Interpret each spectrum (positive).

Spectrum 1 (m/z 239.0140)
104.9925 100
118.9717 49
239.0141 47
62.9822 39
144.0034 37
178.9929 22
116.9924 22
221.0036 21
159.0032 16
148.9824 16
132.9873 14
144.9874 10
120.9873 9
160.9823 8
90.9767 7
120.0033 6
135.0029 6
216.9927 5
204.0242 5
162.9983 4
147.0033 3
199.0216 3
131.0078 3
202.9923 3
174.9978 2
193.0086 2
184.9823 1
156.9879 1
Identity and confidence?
Neutral losses: H2O to 221.0036, C2H4O2 to 178.9929, C6H8O6 to 62.9822. Formula: undetermined. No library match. Retention 0.3 min.

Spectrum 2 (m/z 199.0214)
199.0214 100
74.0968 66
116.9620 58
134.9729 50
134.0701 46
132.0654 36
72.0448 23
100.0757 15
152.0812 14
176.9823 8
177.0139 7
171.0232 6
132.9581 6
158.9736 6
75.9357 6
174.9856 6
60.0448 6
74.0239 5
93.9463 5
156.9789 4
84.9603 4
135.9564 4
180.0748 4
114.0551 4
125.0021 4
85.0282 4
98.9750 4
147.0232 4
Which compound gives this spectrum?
Best ion formula, uncertain: C6H8NaO6+. The call may need more than this one scan. Some main peaks are unassigned, so the spectrum may be mixed. Retention 0.3 min.

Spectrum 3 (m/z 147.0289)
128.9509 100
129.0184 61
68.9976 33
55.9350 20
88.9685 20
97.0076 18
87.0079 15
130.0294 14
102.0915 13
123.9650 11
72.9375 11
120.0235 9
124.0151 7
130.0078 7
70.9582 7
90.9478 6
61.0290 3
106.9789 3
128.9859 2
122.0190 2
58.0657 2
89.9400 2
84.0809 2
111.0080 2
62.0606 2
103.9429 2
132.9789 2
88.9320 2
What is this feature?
Best ion formula, uncertain: C5H7O5+. This ion alone may not settle the call. Some main peaks are unassigned, so the spectrum may be mixed. Retention 0.3 min.

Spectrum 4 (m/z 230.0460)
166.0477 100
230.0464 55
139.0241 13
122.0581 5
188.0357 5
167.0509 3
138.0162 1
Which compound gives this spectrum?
Best ion formula, uncertain: C7H13NNaO4S+. Class: Carboxylic acids and derivatives. Confidence 0.54. Retention 0.3 min.
Peak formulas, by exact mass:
  m/z 230.0464 C7H13NNaO4S+ (precursor)
  m/z 188.0357 C5H11NNaO3S+
  m/z 166.0477 C6H9NNaO3+
  m/z 122.0581 C5H9NNaO+

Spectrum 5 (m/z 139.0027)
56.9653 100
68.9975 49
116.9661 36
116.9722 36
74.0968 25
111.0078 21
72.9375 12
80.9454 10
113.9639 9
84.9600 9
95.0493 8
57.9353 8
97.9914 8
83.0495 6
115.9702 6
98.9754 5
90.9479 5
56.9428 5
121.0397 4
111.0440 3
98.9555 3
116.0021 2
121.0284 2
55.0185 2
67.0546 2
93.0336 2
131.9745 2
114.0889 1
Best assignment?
Best ion formula, uncertain: C6H3O4+. Some main peaks are unassigned, so the spectrum may be mixed. Retention 0.4 min.

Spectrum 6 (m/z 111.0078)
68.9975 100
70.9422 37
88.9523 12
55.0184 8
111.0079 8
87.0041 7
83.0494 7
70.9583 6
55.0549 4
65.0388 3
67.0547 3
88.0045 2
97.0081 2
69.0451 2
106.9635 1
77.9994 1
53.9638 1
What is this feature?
Best ion formula, uncertain: C5H3O3+. Confidence 0.56. Retention 0.4 min.
Ranked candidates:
  Acetonedicarboxylic acid, O=C(O)CC(=O)CC(=O)O as [M+H-2H2O]+ 25%
  4,5-dihydroxypyran-2-one, O=c1cc(O)c(O)co1 as [M+H-H2O]+ 4%
  other 71%
Peak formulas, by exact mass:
  m/z 111.0079 C5H3O3+ (precursor)
  m/z 68.9975 C3HO2+
  m/z 55.0184 C3H3O+

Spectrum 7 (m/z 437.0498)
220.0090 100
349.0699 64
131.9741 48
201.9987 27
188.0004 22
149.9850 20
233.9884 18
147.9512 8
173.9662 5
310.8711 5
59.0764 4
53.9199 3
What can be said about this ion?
Tentative formulas, best first: C12H20N2NaO10P2+ (84% of fragment height). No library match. Retention 1.0 min.

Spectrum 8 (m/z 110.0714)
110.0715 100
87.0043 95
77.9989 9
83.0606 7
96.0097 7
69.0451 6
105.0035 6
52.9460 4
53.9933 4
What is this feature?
C5H8N3+; most likely C5H7N3 as [M+H]+. No structure assigned. Retention 2.0 min.

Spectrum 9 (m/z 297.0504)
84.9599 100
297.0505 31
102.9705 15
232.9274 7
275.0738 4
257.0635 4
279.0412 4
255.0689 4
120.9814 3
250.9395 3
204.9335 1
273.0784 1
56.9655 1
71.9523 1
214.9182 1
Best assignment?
Likely inorganic or metal-containing ion. Confidence 0.80. Retention 2.0 min.

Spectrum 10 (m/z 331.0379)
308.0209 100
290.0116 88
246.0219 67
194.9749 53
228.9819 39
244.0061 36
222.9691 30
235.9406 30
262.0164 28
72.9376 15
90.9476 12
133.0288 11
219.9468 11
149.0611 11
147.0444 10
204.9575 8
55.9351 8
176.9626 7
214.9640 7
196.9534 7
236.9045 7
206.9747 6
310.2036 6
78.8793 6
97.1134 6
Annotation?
Reads as iron adduct ion (FeC14H15N2O4+). Confidence 0.81. Retention 2.9 min.

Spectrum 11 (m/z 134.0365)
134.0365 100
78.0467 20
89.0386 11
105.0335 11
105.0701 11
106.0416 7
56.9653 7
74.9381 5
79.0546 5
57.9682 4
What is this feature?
Neutral losses: CO to 106.0416. Formula: undetermined. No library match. Retention 2.9 min.

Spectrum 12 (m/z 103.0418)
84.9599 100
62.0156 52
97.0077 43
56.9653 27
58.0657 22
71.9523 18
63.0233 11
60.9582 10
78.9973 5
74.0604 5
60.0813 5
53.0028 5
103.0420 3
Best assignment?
Formula: undetermined. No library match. Retention 2.9 min.

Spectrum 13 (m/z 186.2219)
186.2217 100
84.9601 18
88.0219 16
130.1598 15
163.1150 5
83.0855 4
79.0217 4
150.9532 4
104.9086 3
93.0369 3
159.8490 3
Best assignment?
Ion formula C12H28N+; adduct and structure open. Retention 3.5 min.

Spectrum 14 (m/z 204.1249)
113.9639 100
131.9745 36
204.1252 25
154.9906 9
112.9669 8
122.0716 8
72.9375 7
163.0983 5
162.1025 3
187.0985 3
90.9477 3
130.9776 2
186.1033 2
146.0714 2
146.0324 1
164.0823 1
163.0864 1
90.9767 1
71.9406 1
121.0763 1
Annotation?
Ion formula C10H14N5+; adduct and structure open. This ion alone may not settle the call. Some main peaks are unassigned, so the spectrum may be mixed. Retention 11.8 min.

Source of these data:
Mass spectrometer: Q Exactive
This injection: method: C18 reversed-phase UHPLC, Q Exactive, LC-MS/MS; material: Sigma chemical standard mixture; run type: standard
Title: ONR - Primary - Standards
Keywords: metabolomics, ONR, SEED, Standards
